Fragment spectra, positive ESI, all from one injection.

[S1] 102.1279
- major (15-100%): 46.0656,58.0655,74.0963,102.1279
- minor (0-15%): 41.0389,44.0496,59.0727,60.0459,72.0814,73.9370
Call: Likely Triethylamine, CCN(CC)CC (C6H15N, [M+H]+). Class: Organonitrogen compounds.
Structure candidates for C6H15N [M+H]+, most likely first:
Triethylamine, CCN(CC)CC 0.80
none of these 0.20
Annotated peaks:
m/z 102.1279 C6H16N+ (precursor)
m/z 74.0963 C4H12N+ loss of C2H4
m/z 72.0814 C4H10N+ loss of C2H6
m/z 58.0655 C3H8N+ loss of C3H8
m/z 46.0656 C2H8N+ loss of C4H8
m/z 44.0496 C2H6N+ loss of C4H10
m/z 41.0389 C3H5+ loss of C3H11N

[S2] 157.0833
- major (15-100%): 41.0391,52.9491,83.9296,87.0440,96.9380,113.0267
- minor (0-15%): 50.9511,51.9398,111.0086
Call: Reads as inorganic or metal-containing ion. This scan alone may not settle the call.

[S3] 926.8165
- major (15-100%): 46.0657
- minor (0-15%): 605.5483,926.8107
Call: Ion formula probably C59H108NO6+. Class: Glycerolipids.
Annotated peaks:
m/z 926.8107 C59H108NO6+ (precursor)
m/z 605.5483 C39H73O4+

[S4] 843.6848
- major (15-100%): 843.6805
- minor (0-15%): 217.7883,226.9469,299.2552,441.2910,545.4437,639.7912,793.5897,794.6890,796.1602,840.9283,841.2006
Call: Composition C51H96KO6+; not identified further. Another ion of the same compound would help confirm this.

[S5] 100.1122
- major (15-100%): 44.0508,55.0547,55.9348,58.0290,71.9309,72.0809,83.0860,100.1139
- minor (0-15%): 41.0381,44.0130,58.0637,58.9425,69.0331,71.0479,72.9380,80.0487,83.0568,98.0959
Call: Ion formula probably C6H14N+. This spectrum alone may not be enough to confirm it.

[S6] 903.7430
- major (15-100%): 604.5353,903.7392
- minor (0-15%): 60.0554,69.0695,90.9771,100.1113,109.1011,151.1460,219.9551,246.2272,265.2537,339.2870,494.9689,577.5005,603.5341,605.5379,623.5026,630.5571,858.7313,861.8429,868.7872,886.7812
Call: Fragments with one fitting formula: 109.1011 C8H13+, 100.1113 C6H14N+, 69.0695 C5H9+.

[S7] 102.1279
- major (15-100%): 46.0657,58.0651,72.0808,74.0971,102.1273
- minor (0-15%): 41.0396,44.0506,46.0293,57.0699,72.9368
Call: Likely Triethylamine, CCN(CC)CC (C6H15N, [M+H]+). Class: Organonitrogen compounds.
Structure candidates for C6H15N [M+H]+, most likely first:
Triethylamine, CCN(CC)CC 0.80
none of these 0.20
Annotated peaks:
m/z 102.1273 C6H16N+ (precursor)
m/z 74.0971 C4H12N+ loss of C2H4
m/z 72.0808 C4H10N+ loss of C2H6
m/z 58.0651 C3H8N+ loss of C3H8
m/z 57.0699 C4H9+ loss of C2H7N
m/z 46.0657 C2H8N+ loss of C4H8

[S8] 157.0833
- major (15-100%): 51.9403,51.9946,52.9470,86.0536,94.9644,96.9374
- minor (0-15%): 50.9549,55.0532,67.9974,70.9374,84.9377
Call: Reads as inorganic or metal-containing ion. This scan alone may not settle the call.

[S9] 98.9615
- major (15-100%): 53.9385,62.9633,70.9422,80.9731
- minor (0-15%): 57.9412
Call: Reads as inorganic or metal-containing ion.

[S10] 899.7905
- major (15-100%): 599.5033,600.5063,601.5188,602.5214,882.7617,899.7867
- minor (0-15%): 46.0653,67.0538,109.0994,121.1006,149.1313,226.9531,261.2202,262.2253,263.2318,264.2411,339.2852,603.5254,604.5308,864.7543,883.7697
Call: Neutral losses: NH3 to 882.7617. Fragments with one fitting formula: 149.1313 C11H17+, 67.0538 C5H7+, 46.0653 C2H8N+.

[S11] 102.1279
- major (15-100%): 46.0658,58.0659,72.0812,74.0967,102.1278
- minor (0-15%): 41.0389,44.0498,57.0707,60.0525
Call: Likely Triethylamine, CCN(CC)CC (C6H15N, [M+H]+). Class: Organonitrogen compounds.
Structure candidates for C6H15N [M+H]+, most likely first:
Triethylamine, CCN(CC)CC 0.80
none of these 0.20
Annotated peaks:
m/z 102.1278 C6H16N+ (precursor)
m/z 74.0967 C4H12N+ loss of C2H4
m/z 72.0812 C4H10N+ loss of C2H6
m/z 58.0659 C3H8N+ loss of C3H8
m/z 57.0707 C4H9+ loss of C2H7N
m/z 46.0658 C2H8N+ loss of C4H8
m/z 44.0498 C2H6N+ loss of C4H10
m/z 41.0389 C3H5+ loss of C3H11N

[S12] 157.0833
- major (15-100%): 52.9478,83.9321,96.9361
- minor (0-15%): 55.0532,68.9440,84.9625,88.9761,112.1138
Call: Reads as inorganic or metal-containing ion.

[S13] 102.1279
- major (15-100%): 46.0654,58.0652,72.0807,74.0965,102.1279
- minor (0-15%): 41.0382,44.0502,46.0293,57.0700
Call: Likely Triethylamine, CCN(CC)CC (C6H15N, [M+H]+). Class: Organonitrogen compounds.
Structure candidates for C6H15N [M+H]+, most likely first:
Triethylamine, CCN(CC)CC 0.80
none of these 0.20
Annotated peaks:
m/z 102.1279 C6H16N+ (precursor)
m/z 74.0965 C4H12N+ loss of C2H4
m/z 72.0807 C4H10N+ loss of C2H6
m/z 58.0652 C3H8N+ loss of C3H8
m/z 57.0700 C4H9+ loss of C2H7N
m/z 46.0654 C2H8N+ loss of C4H8
m/z 44.0502 C2H6N+ loss of C4H10
m/z 41.0382 C3H5+ loss of C3H11N

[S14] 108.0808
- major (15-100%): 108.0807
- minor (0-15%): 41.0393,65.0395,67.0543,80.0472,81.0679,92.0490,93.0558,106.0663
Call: Ion formula probably C7H10N+. This spectrum alone may not be enough to confirm it.
Annotated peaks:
m/z 108.0807 C7H10N+ (precursor)
m/z 92.0490 C6H6N+ loss of CH4
m/z 67.0543 C5H7+ loss of C2H3N
m/z 41.0393 C3H5+ loss of C4H5N

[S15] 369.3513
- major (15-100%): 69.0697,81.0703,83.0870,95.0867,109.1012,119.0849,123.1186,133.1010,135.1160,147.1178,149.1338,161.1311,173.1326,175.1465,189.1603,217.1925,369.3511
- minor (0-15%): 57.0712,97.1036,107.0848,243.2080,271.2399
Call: Composition C27H45+; not identified further. This scan alone may not settle the call.

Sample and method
Source: Homo sapiens
MS platform: 6545 Q-TOF LC/MS
Study: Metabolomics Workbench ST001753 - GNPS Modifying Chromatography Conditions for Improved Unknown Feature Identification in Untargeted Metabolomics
